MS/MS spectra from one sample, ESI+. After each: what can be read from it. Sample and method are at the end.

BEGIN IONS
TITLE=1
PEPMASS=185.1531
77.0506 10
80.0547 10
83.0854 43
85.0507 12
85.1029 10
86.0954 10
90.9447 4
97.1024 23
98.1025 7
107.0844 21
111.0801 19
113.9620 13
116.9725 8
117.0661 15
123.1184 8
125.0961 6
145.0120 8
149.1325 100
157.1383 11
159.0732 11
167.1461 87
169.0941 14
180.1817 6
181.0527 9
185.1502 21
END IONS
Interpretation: Losses from the precursor: 2 H2O to 149.1325. Low-mass fragments fit 125.0961 C8H13O+, 111.0801 C7H11O+, 83.0854 C6H11+. tR 3.0 min.

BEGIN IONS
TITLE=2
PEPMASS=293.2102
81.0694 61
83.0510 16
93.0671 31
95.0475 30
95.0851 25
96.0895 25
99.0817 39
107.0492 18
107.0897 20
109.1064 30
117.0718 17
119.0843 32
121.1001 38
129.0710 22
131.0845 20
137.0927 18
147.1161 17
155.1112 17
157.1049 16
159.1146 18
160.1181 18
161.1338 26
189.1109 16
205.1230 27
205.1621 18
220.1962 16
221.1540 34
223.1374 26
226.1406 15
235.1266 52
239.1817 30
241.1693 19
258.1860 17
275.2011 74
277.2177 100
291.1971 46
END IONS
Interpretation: Low-mass fragments fit 147.1161 C11H15+, 131.0845 C10H11+, 107.0492 C7H7O+, 95.0851 C7H11+, 81.0694 C6H9+. tR 3.0 min.

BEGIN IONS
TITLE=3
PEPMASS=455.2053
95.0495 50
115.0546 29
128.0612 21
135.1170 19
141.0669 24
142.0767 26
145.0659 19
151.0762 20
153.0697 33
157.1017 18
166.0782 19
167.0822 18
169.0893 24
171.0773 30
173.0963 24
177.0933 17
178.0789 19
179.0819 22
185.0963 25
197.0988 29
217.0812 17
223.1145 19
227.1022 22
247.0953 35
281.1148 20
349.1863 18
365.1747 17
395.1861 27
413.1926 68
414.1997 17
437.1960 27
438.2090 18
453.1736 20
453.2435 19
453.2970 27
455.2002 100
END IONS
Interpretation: Losses from the precursor: C2H2O to 413.1926. Low-mass fragments fit 135.1170 C10H15+, 115.0546 C9H7+, 95.0495 C6H7O+. tR 3.0 min.

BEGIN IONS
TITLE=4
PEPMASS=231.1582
81.0697 9 C6H9+
83.0477 9
83.0867 14
86.0986 8
91.0543 7 C7H7+
93.0698 13 C7H9+
95.0872 6
97.0636 16
97.1022 6
101.0594 8 C5H9O2+
107.0874 9
111.0804 30 C7H11O+
111.1150 9
121.1009 7 C9H13+
122.1023 9
124.1116 11
125.0967 20 C8H13O+
127.8906 8
129.0730 6
129.0923 7
149.1315 76 C11H17+
161.0664 7
167.1416 100
168.1457 20
185.1538 96 C11H21O2+
185.2358 4
213.1218 8
218.0816 7
END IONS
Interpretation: C12H23O4+; most likely C12H22O4 as [M+H]+. No structure assigned. This scan alone may not settle the call. tR 3.0 min.

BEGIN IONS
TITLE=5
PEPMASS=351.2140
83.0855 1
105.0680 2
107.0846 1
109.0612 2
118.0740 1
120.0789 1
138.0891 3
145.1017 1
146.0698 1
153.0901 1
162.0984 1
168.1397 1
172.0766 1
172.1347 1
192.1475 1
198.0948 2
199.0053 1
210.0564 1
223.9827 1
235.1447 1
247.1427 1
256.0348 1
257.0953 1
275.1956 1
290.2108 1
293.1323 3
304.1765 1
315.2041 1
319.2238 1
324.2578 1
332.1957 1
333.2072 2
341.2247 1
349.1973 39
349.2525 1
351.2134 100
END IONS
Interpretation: Ion formula probably C18H32NaO5+. tR 2.9 min.

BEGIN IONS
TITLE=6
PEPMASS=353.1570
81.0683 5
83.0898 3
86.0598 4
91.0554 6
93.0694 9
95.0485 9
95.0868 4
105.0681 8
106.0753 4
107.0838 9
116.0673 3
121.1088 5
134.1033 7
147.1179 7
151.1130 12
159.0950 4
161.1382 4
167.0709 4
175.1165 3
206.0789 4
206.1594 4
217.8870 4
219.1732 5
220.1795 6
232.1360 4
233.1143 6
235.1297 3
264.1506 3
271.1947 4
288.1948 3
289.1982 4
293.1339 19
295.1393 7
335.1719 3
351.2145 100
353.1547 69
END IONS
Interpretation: Ion formula probably C16H26NaO7+. tR 2.9 min.

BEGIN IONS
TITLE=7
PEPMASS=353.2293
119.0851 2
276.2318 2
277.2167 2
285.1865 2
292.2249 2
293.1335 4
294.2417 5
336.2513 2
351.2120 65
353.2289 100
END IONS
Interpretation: Ion formula probably C18H34NaO5+. tR 3.0 min.

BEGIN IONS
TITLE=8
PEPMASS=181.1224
81.0688 4 C6H9+
83.0860 2 C6H11+
91.0552 3
93.0703 10 C7H9+
95.0880 1
96.0910 2
97.0679 2
99.9544 1
105.0687 1 C8H9+
107.0498 2 C7H7O+
107.0864 11
108.0875 2
119.0807 2
120.0909 1
121.0644 3 C8H9O+
121.1018 17 C9H13+
125.0583 2
132.0919 2
133.0857 2
135.1170 17 C10H15+
135.1588 2
139.0751 4 C8H11O2+
145.1004 3 C11H13+
155.0002 2
159.9661 2
163.1116 19 C11H15O+
164.1186 7 C11H16O+•
181.1228 100 C11H17O2+ precursor
END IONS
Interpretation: C11H17O2+; most likely C11H16O2 as [M+H]+. No structure assigned. This scan alone may not settle the call. tR 2.9 min.
Ranked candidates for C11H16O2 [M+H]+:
Dihydroactinidiolide, CC1(C)CCCC2(C)OC(=O)C=C12: 26%
7E,10-undecadien-4-olide, C=CCC=CCCC1CCC(=O)O1: 4%
C=C1C(=O)OCC2CCCCC12C: 3%
none of these: 67%

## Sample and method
Organism or sample type: Homo sapiens
Mass spectrometer: maXis
Material: feces (swab extract)
Method: RP C18 LC-MS/MS positive, maXis qTOF
Extract: 90% ethanol
Study: AMG 500 antibiotics 09222016
Tags: Fecal, American Gut, antibiotic
MassIVE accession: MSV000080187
